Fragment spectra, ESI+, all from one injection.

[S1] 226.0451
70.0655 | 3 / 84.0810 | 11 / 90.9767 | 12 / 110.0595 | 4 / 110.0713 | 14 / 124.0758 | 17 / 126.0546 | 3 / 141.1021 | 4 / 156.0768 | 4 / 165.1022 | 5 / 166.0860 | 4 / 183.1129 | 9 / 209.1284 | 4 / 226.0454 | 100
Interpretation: Small ions: 126.0546 C6H8NO2+. Formula: undetermined. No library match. Observed at 0.4 min.

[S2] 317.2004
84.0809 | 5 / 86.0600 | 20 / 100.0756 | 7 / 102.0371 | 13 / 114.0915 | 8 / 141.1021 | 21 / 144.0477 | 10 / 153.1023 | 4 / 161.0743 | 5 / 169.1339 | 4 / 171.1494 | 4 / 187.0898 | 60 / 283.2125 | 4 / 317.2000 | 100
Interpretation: Small ions: 141.1021 C7H13N2O+, 114.0915 C6H12NO+, 86.0600 C4H8NO+. Tentative formulas, best first: C14H29N4O2S+ 0.41. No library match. Observed at 0.4 min.

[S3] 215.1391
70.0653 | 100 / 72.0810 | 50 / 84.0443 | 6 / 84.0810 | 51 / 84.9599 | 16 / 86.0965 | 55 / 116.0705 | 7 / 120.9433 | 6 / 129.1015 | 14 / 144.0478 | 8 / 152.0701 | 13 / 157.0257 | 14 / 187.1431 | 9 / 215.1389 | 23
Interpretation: Neutral losses: C5H7NO3 to 86.0965. Ion C10H19N2O3+, likely [M+H]+ of C10H18N2O3; structure open. Likely class: Carboxylic acids and derivatives. A better scan would help confirm this. Observed at 0.4 min.
Possible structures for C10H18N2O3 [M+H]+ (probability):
H-Pro-Val-OH, CC(C)C(NC(=O)C1CCCN1)C(=O)O 0.45
other 0.55

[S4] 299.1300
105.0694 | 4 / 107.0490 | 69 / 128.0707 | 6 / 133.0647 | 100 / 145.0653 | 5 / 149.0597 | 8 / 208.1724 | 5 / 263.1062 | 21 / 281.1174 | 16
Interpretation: Assigned ions: 281.1174 C18H17O3+, 263.1062 C18H15O2+, 149.0597 C9H9O2+, 145.0653 C10H9O+, 133.0647 C9H9O+, 107.0490 C7H7O+. Ion C18H19O4+, likely [M+H]+ of C18H18O4; structure open. Observed at 4.3 min.

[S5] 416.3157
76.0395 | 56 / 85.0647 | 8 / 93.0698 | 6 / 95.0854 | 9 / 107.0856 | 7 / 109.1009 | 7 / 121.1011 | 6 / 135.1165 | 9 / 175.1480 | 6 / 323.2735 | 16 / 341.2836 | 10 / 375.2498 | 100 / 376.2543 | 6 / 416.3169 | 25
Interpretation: Peaks explained: 341.2836 C24H37O+, 323.2735 C24H35+, 135.1165 C10H15+, 95.0854 C7H11+, 85.0647 C5H9O+, 76.0395 C2H6NO2+. Ion formula probably C26H42NO3+. Much of the strong signal is not assigned to this ion. Observed at 4.9 min.

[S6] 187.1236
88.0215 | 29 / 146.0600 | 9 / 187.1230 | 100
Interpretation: Ion formula probably C12H15N2+. A better scan would help confirm this. Observed at 5.6 min.

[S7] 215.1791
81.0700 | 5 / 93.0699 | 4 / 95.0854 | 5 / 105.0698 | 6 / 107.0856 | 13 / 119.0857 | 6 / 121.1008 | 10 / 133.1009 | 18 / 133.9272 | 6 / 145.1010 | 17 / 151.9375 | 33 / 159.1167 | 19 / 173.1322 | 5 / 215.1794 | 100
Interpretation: Neutral losses: C3H6 to 173.1322, C4H8 to 159.1167. Assigned ions: 159.1167 C12H15+, 145.1010 C11H13+, 133.1009 C10H13+, 107.0856 C8H11+. Ion formula C16H23+; adduct and structure open. Observed at 5.7 min.

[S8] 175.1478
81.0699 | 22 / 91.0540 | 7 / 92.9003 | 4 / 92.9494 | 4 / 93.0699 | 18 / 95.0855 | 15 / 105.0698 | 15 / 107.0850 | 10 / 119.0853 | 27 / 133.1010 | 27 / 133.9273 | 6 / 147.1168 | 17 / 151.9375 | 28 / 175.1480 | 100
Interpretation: Neutral losses: C2H4 to 147.1168, C3H6 to 133.1010, C4H8 to 119.0853, C5H8 to 107.0850. Fragments: 133.1010 C10H13+, 119.0853 C9H11+, 93.0699 C7H9+, 81.0699 C6H9+. Ion formula C13H19+; adduct and structure open. Observed at 5.7 min.

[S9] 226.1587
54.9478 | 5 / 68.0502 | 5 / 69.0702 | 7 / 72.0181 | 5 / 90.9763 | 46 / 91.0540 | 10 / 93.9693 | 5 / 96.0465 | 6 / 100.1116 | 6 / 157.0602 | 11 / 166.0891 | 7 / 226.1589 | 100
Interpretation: Assigned ions: 100.1116 C6H14N+, 91.0540 C7H7+, 69.0702 C5H9+, 68.0502 C4H6N+. Ion formula probably C16H20N+. Observed at 7.4 min.

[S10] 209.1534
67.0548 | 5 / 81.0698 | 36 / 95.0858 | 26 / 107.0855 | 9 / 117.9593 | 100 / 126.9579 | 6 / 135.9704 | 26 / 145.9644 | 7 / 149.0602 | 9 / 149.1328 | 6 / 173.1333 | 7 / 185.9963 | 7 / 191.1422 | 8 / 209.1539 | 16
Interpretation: Fragment formulas: 107.0855 C8H11+, 95.0858 C7H11+, 81.0698 C6H9+. Ion formula probably C13H21O2+. Much of the strong signal is not assigned to this ion. Observed at 8.2 min.

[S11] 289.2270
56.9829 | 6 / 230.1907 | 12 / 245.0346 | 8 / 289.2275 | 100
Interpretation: Ion C18H29N2O+, likely [M+H]+ of C18H28N2O; structure open. Observed at 8.9 min.

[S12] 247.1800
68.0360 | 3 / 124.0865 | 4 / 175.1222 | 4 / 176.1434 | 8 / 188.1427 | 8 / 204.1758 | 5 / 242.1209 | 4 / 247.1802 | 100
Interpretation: Ion C15H23N2O+, likely [M+H]+ of C15H22N2O; structure open. A better scan would help confirm this. Observed at 9.2 min.

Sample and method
Organism or sample type: Rattus
Mass spectrometer: Q Exactive
Preparation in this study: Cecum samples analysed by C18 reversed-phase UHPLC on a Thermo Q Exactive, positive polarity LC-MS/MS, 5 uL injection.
Material: cecum
Method: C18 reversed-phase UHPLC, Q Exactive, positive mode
Study: SEED - Rat Cecum
Repository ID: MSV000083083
